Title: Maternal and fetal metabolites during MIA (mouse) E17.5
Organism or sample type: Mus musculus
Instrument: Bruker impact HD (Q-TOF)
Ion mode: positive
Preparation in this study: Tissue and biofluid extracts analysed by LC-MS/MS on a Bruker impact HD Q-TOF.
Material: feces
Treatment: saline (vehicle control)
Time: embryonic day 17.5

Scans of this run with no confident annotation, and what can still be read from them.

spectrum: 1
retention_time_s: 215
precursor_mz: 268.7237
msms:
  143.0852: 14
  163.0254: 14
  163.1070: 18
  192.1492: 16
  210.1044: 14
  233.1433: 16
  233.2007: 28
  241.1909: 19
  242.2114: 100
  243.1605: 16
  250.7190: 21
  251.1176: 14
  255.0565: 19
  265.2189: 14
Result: No formula scored well. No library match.

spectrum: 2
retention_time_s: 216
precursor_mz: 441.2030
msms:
  131.0851: 11  # C10H11+
  145.0260: 39
  146.0589: 11  # C9H8NO+
  157.0993: 11  # C12H13+
  177.0533: 100  # C10H9O3+
  185.0670: 11  # C8H11NO4+•
  229.1506: 20
  265.1548: 28  # C14H21N2O3+
  423.3276: 12
  438.2904: 12
  439.2071: 13
  439.2432: 27
  439.2888: 17
  441.2016: 52  # C24H29N2O6+ precursor
Result: Likely Diferuloyl putrescine, COc1cc(C=CC(=O)NCCCCNC(=O)C=Cc2ccc(O)c(OC)c2)ccc1O or a close isomer (C24H28N2O6, [M+H]+).
Possible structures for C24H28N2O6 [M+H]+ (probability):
- Diferuloyl putrescine, COc1cc(C=CC(=O)NCCCCNC(=O)C=Cc2ccc(O)c(OC)c2)ccc1O, p=43%
- something else, p=57%

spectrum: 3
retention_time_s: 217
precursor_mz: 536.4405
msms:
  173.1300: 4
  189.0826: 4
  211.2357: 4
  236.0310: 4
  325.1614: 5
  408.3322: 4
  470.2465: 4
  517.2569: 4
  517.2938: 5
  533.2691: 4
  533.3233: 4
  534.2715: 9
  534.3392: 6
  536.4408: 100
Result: Best ion formula, uncertain: C31H58N3O4+. A better scan would help confirm this.

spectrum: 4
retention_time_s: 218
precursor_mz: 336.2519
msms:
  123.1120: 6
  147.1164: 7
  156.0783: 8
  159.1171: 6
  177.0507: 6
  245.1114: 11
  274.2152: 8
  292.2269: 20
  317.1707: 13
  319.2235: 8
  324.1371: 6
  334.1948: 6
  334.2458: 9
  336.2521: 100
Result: Best ion formula, uncertain: C20H34NO3+.

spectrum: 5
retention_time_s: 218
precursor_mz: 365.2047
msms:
  136.0741: 10  # C8H10NO+
  148.0763: 19
  150.0547: 18  # C8H8NO2+
  164.0699: 19  # C9H10NO2+
  166.0843: 43  # C9H12NO2+
  194.0813: 21  # C10H12NO3+
  238.1060: 100  # C12H16NO4+
  239.1116: 12
  273.1552: 22
  291.1222: 14  # C16H19O5+ (loss of C3H10N2)
  291.1728: 12
  301.1416: 15  # C18H21O4+ (loss of CH8N2O)
  319.1628: 42  # C17H23N2O4+ (loss of C2H6O)
  347.1520: 13
Result: Best ion formula, uncertain: C19H29N2O5+.

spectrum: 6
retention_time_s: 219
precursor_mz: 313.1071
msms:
  84.0780: 4
  149.0619: 4
  159.1184: 4
  211.0743: 32  # C14H11O2+
  222.1299: 4
  249.1955: 4
  253.0845: 100  # C16H13O3+ (loss of C2H4O2)
  254.0872: 19
  271.0971: 11  # C16H15O4+ (loss of C2H2O)
  295.0970: 14  # C18H15O4+ (loss of H2O)
  295.2111: 5
  297.1296: 7
  311.2260: 5
  313.1083: 16  # C18H17O5+ precursor
Result: The ion is C18H17O5+. A better scan would help confirm this.

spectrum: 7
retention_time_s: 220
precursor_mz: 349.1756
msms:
  116.0680: 9
  211.0750: 23
  213.0627: 10
  229.1311: 27  # C14H17N2O+
  253.0897: 28
  257.1254: 96
  258.1282: 24
  271.0973: 14
  285.1223: 12  # C16H17N2O3+ (loss of C2H8O2)
  303.1329: 100  # C16H19N2O4+ (loss of C2H6O)
  304.1128: 12
  304.1332: 11
  313.1071: 32
  349.1724: 10  # C18H25N2O5+ precursor
Result: Best ion formula, uncertain: C18H25N2O5+.

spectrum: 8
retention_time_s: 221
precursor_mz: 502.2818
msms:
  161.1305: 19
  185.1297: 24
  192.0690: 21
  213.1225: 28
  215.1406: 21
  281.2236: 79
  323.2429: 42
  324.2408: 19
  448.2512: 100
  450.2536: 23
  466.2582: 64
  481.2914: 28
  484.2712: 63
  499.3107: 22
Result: [M+H]+ of C25H43NO7S; a weak lead is CC(CC(=O)NCCS(=O)(=O)O)C1CCC2C3C(O)CC4CC(O)CCC4(C)C3CC(O)C12C or something close to it.

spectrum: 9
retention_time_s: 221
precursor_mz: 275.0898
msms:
  119.0473: 10
  121.0650: 100  # C8H9O+
  122.0701: 15
  123.0447: 30
  135.0441: 11  # C8H7O2+
  149.0598: 95  # C9H9O2+
  150.0612: 14
  153.0575: 17
  163.0356: 25
  181.0497: 30  # C9H9O4+ (loss of C6H6O)
  211.0733: 8  # C14H11O2+ (loss of CH2O2 + H2O)
  229.0823: 23
  258.0761: 8
  275.0897: 64  # C15H15O5+ precursor
Result: The ion is C15H15O5+. A better scan would help confirm this.

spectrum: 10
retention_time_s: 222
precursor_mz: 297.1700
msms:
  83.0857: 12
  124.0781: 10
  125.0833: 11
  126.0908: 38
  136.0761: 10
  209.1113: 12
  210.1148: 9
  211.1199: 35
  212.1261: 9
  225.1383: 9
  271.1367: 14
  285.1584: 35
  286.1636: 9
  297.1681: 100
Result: By mass alone: 136.0761 C8H10NO+, 83.0857 C6H11+. Commonly read as 136.0761 (tyrosine immonium), though other structures fit. No formula scored well. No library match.

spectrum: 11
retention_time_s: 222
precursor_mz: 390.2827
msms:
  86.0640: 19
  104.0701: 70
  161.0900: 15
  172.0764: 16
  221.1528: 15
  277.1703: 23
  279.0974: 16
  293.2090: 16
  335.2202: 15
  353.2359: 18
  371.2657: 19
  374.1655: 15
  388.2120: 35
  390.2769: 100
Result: By mass alone: 104.0701 C4H10NO2+. No formula scored well. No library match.

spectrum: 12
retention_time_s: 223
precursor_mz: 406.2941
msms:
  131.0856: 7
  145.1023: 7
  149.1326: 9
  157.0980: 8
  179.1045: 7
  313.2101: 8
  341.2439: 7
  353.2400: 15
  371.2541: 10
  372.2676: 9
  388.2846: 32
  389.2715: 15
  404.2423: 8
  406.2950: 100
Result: The ion is C24H40NO4+.

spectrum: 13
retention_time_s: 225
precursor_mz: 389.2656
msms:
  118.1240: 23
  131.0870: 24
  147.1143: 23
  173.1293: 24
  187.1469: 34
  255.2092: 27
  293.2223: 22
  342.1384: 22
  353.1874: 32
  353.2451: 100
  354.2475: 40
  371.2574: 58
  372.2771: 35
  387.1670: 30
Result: The ion is C24H37O4+. A better scan would help confirm this.

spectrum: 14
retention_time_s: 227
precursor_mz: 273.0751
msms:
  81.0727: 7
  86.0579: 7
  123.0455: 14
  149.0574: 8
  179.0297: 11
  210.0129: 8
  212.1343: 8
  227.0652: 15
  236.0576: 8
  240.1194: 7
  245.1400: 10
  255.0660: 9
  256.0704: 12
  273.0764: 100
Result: The ion is C15H13O5+.

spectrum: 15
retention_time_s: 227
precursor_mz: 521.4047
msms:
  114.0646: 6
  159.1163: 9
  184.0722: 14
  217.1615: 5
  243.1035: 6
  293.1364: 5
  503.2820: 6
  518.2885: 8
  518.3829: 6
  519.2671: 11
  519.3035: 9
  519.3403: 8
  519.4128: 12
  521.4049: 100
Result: By mass alone: 159.1163 C12H15+, 114.0646 C4H8N3O+. No formula scored well. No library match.
